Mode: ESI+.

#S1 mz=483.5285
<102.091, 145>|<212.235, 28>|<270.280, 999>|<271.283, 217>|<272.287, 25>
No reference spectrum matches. Ranked ion formulas (unconfirmed): C31H67N2O+ (54% of fragment height). tR 2196 s.

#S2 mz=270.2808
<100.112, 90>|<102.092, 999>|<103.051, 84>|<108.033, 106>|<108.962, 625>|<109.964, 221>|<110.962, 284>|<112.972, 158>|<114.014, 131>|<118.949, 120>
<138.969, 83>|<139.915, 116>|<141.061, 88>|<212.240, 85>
Ion formula probably C17H36NO+. Much of the strong signal is not assigned to this ion. tR 2198 s.

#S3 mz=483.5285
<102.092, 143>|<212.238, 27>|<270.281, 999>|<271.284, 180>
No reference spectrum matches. Ranked ion formulas (unconfirmed): C31H67N2O+ (71% of fragment height). tR 2200 s.

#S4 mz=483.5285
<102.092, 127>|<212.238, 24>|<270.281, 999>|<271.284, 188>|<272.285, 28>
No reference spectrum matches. Ranked ion formulas (unconfirmed): C31H67N2O+ (73% of fragment height). tR 2206 s.

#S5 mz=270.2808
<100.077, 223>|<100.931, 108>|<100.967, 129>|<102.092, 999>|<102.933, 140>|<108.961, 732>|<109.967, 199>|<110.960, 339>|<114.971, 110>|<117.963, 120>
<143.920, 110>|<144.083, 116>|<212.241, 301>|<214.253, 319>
Ion formula probably C17H36NO+. Much of the strong signal is not assigned to this ion. tR 2208 s.

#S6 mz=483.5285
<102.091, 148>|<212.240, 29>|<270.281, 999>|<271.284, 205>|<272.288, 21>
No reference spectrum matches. Ranked ion formulas (unconfirmed): C31H67N2O+ (60% of fragment height). tR 2210 s.

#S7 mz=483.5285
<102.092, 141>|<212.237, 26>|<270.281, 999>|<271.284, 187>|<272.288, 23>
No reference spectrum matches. Ranked ion formulas (unconfirmed): C31H67N2O+ (58% of fragment height). tR 2216 s.

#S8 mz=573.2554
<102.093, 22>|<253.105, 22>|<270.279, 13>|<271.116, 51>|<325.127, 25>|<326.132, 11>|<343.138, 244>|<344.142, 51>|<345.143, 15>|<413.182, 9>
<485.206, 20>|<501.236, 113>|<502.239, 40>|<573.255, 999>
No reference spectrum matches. Ranked ion formulas (unconfirmed): C32H37N4O4S+ (83% of fragment height). tR 2219 s.

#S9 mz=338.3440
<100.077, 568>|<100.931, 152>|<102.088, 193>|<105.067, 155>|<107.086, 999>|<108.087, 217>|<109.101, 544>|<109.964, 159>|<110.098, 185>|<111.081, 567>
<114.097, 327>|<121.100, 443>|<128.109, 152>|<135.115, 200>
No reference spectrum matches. No confident formula. tR 2220 s.

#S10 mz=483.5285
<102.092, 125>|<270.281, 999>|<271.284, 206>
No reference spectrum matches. Ranked ion formulas (unconfirmed): C31H67N2O+ (66% of fragment height). tR 2223 s.

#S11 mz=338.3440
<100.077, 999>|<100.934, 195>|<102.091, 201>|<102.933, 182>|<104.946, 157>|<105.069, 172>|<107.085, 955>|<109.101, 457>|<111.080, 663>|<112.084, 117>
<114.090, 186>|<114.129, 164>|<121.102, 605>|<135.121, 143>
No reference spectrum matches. No confident formula. tR 2224 s.

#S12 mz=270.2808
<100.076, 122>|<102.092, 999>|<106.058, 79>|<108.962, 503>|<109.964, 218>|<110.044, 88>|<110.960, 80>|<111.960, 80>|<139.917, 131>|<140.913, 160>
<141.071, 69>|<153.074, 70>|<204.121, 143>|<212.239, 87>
Ion formula probably C17H36NO+. Much of the strong signal is not assigned to this ion. tR 2226 s.

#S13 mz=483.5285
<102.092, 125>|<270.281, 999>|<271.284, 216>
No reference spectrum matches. Ranked ion formulas (unconfirmed): C31H67N2O+ (64% of fragment height). tR 2227 s.

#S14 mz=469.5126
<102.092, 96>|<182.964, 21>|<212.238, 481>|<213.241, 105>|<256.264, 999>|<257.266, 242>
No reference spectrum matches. Ranked ion formulas (unconfirmed): C30H65N2O+ (44% of fragment height). tR 2229 s.

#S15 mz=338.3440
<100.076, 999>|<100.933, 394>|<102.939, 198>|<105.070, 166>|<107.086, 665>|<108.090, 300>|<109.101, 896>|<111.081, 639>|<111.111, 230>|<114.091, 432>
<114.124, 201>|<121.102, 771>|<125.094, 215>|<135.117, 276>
Ion formula probably C22H44NO+. tR 2230 s.
Peak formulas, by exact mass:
- 135.117 C10H15+
- 121.102 C9H13+
- 114.091 C6H12NO+
- 111.081 C7H11O+
- 107.086 C8H11+
- 105.070 C8H9+
- 100.076 C5H10NO+

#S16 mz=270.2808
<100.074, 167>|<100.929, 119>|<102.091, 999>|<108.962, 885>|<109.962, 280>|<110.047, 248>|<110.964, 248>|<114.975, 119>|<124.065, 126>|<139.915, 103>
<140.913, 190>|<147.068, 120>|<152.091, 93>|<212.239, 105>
Ion formula probably C17H36NO+. Much of the strong signal is not assigned to this ion. tR 2232 s.

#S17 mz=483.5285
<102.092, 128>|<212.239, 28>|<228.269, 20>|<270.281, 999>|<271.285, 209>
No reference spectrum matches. Ranked ion formulas (unconfirmed): C31H67N2O+ (59% of fragment height). tR 2233 s.

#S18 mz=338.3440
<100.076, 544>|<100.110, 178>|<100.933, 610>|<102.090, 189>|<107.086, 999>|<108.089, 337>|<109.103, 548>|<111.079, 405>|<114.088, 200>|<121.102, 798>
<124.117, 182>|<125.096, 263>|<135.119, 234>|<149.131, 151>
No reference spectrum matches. No confident formula. tR 2234 s.

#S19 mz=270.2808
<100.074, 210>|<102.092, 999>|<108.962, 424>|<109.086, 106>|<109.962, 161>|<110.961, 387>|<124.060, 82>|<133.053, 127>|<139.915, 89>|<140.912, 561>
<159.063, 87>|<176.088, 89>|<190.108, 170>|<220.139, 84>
Ion formula probably C17H36NO+. Much of the strong signal is not assigned to this ion. tR 2236 s.

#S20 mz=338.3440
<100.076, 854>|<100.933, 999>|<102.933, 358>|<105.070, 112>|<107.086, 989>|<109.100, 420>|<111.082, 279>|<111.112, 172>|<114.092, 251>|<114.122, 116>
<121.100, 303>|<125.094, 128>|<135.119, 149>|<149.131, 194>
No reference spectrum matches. No confident formula. tR 2238 s.

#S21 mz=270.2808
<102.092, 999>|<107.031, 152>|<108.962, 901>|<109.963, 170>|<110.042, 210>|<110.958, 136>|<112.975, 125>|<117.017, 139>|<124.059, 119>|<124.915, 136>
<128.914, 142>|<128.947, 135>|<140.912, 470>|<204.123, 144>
Ion formula probably C17H36NO+. Much of the strong signal is not assigned to this ion. tR 2242 s.

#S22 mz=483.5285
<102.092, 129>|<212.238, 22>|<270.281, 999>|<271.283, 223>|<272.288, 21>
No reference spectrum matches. Ranked ion formulas (unconfirmed): C31H67N2O+ (59% of fragment height). tR 2243 s.

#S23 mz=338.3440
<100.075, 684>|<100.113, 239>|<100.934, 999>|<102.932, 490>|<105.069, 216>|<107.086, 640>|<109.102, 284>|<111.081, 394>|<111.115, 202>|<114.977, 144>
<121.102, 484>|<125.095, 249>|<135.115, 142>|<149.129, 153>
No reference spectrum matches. No confident formula. tR 2244 s.

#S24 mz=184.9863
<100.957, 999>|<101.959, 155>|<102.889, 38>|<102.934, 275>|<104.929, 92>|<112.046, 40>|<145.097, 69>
Reads as inorganic or metal-containing ion. tR 2245 s.

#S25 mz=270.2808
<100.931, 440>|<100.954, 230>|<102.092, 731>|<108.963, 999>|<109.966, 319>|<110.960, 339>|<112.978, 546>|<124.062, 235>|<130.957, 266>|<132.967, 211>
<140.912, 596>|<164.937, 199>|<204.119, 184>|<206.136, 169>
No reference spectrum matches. No confident formula. tR 2246 s.

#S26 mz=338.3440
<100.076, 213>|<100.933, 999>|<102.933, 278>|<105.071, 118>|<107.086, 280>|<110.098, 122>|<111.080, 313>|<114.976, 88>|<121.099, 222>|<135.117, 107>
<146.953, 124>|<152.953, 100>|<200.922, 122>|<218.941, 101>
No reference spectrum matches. No confident formula. tR 2248 s.

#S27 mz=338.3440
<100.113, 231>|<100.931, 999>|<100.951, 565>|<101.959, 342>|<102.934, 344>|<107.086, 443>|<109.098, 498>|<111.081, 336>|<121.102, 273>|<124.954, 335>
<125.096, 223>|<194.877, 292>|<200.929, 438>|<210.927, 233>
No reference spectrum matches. No confident formula. tR 2254 s.

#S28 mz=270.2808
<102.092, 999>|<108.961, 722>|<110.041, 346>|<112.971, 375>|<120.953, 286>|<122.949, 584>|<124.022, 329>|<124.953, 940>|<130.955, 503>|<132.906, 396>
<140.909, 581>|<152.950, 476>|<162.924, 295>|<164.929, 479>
Ion formula probably C17H36NO+. Much of the strong signal is not assigned to this ion. tR 2257 s.

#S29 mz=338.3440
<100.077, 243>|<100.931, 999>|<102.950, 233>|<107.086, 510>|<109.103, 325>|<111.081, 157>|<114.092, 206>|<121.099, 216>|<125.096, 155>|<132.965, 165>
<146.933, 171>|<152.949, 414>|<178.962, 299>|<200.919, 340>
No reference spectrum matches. No confident formula. tR 2258 s.

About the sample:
MS platform: 6530 QTOF/MS
This injection: run type: blank
Data set: sildenafil citrate in vitro metabolism data at human, rat, mouse, monkey, dog microsome
